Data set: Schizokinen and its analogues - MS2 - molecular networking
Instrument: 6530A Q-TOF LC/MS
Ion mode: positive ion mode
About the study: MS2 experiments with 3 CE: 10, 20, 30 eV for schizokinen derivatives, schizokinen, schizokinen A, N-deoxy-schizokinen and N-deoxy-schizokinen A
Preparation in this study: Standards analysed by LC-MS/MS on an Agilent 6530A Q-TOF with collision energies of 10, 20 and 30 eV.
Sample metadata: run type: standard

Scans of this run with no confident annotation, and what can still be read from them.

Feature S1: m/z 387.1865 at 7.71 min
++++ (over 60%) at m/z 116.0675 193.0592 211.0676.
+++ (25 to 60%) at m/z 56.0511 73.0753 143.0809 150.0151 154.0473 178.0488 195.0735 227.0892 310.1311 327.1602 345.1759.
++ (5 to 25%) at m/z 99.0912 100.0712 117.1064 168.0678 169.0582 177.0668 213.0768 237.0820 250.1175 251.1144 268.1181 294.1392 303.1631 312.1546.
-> Tentative composition C16H27N4O7+. This scan alone may not settle the call.
Peak formulas, by exact mass: 73.0753 C3H9N2+; 99.0912 C5H11N2+; 143.0809 C6H11N2O2+; 168.0678 C11H8N2+•; 178.0488 C9H8NO3+; 193.0592 C9H9N2O3+; 237.0820 C6H13N4O6+; 250.1175 C12H16N3O3+; 251.1144 C13H17NO4+•; 312.1546 C14H22N3O5+ (C2H5NO2 lost); 345.1759 C14H25N4O6+ (C2H2O lost)

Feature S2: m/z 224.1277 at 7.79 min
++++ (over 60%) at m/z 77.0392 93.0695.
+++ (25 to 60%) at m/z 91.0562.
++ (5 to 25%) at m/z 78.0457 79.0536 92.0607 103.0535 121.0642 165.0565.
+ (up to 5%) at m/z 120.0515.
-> The ion is C12H18NO3+. This scan alone may not settle the call.
Peak formulas, by exact mass: 79.0536 C6H7+; 93.0695 C7H9+; 103.0535 C8H7+; 121.0642 C8H9O+
Candidates for C12H18NO3 [M]+, with the chance of each: tyrosine betaine, C[N+](C)(C)C(Cc1ccc(O)cc1)C(=O)O, p=0.09; C[N+](C)(C)CC(OC(=O)O)c1ccccc1 (in silico), p=0.04; other, p=0.87

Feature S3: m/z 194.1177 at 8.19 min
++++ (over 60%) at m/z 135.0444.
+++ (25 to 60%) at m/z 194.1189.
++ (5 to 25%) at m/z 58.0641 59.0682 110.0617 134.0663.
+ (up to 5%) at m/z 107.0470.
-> Mass differences fit C3H9N to 135.0444. Small ions: 58.0641 C3H8N+.

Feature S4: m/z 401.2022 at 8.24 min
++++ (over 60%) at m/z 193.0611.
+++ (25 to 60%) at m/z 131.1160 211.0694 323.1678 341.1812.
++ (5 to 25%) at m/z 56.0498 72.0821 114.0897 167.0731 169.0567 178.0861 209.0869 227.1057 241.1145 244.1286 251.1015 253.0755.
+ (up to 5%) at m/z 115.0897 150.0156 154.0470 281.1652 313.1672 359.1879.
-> Mass differences fit C2H4O2 to 341.1812. Small ions: 56.0498 C3H6N+.

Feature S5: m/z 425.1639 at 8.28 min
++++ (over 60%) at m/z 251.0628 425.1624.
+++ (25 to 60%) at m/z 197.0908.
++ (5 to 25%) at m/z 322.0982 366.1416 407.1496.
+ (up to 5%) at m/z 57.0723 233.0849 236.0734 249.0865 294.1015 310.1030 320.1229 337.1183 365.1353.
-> Likely CC(=O)N(O)CCCNC(=O)CC1(O)CC(=O)N(CCCN(O)C(C)=O)C1=O (C16H26N4O8, [M+Na]+).
Peak formulas, by exact mass: 197.0908 C9H13N2O3+; 233.0849 C5H14N4NaO5+; 236.0734 C6H15NNaO7+; 251.0628 C9H12N2NaO5+; 320.1229 C15H18N3O5+; 322.0982 C12H17N3NaO6+; 425.1624 C16H26N4NaO8+ precursor
Candidates for C16H26N4O8 [M+Na]+, with the chance of each: CC(=O)N(O)CCCNC(=O)CC1(O)CC(=O)N(CCCN(O)C(C)=O)C1=O, p=0.75; other, p=0.25

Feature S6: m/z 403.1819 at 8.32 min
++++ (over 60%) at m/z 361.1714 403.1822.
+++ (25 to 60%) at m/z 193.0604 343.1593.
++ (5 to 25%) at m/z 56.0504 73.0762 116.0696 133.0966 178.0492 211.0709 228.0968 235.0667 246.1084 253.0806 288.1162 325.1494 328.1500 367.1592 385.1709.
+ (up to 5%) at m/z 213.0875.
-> C16H27N4O8+; most likely C16H26N4O8 as [M+H]+. No structure assigned.
Peak formulas, by exact mass: 73.0762 C3H9N2+; 116.0696 C5H10NO2+; 133.0966 C5H13N2O2+; 178.0492 C9H8NO3+; 193.0604 C9H9N2O3+; 211.0709 C9H11N2O4+; 228.0968 C9H14N3O4+; 235.0667 C6H11N4O6+; 253.0806 C11H13N2O5+; 288.1162 C11H18N3O6+; 325.1494 C14H21N4O5+ (C2H6O3 lost); 343.1593 C14H23N4O6+ (C2H4O2 lost); 367.1592 C16H23N4O6+ (2 H2O lost); 385.1709 C16H25N4O7+ (H2O lost); 403.1822 C16H27N4O8+ precursor
Candidates, with the chance of each: CC(=O)N(O)CCCNC(=O)CC1(O)CC(=O)N(CCCN(O)C(C)=O)C1=O as [M+H]+, p=0.50; Schizokinen, CC(=O)N(O)CCCNC(=O)CC(O)(CC(=O)NCCCN(O)C(C)=O)C(=O)O as [M+H-H2O]+, p=0.25; other, p=0.25

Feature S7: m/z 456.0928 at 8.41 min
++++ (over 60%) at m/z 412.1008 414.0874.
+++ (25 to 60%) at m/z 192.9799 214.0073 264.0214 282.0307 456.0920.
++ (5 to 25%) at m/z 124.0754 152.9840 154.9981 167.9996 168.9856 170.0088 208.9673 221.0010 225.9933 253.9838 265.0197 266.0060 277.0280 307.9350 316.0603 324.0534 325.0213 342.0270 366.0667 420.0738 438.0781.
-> Mass differences fit CO2 to 412.1008. Small ions: 124.0754 C7H10NO+.

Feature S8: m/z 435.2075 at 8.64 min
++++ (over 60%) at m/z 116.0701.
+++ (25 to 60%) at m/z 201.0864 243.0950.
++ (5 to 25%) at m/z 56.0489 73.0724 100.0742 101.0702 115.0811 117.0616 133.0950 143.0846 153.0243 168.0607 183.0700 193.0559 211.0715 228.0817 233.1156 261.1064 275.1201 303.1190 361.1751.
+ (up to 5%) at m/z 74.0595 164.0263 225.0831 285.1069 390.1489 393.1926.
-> C17H31N4O9+; most likely C17H30N4O9 as [M+H]+. No structure assigned.
Peak formulas, by exact mass: 56.0489 C3H6N+; 74.0595 C3H8NO+; 101.0702 C4H9N2O+; 116.0701 C5H10NO2+; 143.0846 C11H11+; 168.0607 C3H10N3O5+; 193.0559 C4H9N4O5+; 201.0864 C8H13N2O4+; 228.0817 C5H14N3O7+; 233.1156 C14H17O3+; 261.1064 C10H17N2O6+; 285.1069 C12H17N2O6+; 303.1190 C15H17N3O4+•; 390.1489 C15H24N3O9+ (C2H7N lost)
Candidates for C17H30N4O9 [M+H]+, with the chance of each: Fradiamine A, CC(=O)N(O)CCCCNC(=O)C(O)(CC(=O)O)CC(=O)NCCCN(O)C(C)=O, p=0.28; CC(=O)N(O)CCCCNC(=O)CC(O)(CC(=O)NCCCN(O)C(C)=O)C(=O)O (in silico), p=0.10; other, p=0.62

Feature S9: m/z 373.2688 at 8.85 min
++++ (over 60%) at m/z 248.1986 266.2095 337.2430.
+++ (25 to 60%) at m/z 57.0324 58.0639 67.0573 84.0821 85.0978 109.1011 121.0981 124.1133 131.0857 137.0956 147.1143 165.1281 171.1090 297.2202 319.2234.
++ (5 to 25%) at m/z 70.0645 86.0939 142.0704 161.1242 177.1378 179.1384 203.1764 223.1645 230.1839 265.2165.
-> Tentative composition C19H37N2O5+. This scan alone may not settle the call.

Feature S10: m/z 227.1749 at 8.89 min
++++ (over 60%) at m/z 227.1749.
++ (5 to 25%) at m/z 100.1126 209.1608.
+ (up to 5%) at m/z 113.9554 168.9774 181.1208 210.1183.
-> Tentative composition C12H23N2O2+.

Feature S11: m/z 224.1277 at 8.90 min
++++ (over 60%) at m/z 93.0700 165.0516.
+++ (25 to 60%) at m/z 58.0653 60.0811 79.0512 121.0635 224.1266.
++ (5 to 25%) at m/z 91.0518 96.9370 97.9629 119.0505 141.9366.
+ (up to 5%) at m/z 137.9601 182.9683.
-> The ion is C12H18NO3+. This scan alone may not settle the call.
Peak formulas, by exact mass: 58.0653 C3H8N+; 60.0811 C3H10N+; 93.0700 C7H9+; 121.0635 C8H9O+; 224.1266 C12H18NO3+ precursor

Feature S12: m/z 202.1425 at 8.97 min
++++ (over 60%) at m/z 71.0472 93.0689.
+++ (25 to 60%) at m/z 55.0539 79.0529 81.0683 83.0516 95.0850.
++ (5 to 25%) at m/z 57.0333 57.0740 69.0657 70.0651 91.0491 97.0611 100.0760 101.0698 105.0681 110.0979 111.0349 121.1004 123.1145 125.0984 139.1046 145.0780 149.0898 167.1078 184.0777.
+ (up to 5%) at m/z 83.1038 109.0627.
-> Tentative composition C10H20NO3+.

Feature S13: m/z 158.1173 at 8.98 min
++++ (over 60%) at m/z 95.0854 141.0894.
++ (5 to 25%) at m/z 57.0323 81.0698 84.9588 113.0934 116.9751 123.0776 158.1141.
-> The ion is C8H16NO2+. This scan alone may not settle the call.
Peak formulas, by exact mass: 57.0323 C3H5O+; 81.0698 C6H9+ (C2H7NO2 lost); 95.0854 C7H11+ (CH5NO2 lost); 141.0894 C8H13O2+ (NH3 lost)

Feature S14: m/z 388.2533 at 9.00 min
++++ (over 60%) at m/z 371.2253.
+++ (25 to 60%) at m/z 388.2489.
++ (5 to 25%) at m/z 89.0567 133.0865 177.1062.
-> [M+NH4]+ of C16H34O9; a weak lead is Octaethylene glycol, OCCOCCOCCOCCOCCOCCOCCOCCO or something close to it. This spectrum alone may not be enough to confirm it.
Peak formulas, by exact mass: 371.2253 C16H35O9+ (NH3 lost); 388.2489 C16H38NO9+ precursor
Candidates for C16H34O9 [M+NH4]+, with the chance of each: Octaethylene glycol, OCCOCCOCCOCCOCCOCCOCCOCCO, p=0.34; other, p=0.66

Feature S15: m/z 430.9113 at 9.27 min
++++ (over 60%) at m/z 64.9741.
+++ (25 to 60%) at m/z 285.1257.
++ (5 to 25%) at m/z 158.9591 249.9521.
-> Likely inorganic or metal-containing ion.

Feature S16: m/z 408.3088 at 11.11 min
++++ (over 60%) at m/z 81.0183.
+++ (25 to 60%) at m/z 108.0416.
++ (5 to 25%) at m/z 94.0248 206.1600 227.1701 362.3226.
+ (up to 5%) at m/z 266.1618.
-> Formula candidates: C24H42NO4+ 0.14.

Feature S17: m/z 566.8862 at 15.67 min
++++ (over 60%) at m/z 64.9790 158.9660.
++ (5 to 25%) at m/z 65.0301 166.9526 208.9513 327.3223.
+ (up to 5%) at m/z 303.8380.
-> Likely inorganic or metal-containing ion.

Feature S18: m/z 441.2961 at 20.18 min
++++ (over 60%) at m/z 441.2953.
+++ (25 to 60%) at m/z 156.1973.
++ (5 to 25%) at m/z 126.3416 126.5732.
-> The ion is C26H42NaO4+. This ion alone may not settle the call.

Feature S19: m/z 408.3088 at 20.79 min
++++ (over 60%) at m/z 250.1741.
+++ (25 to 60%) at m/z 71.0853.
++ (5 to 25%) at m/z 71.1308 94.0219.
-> Tentative composition C24H42NO4+. Much of the strong signal is not assigned to this ion.
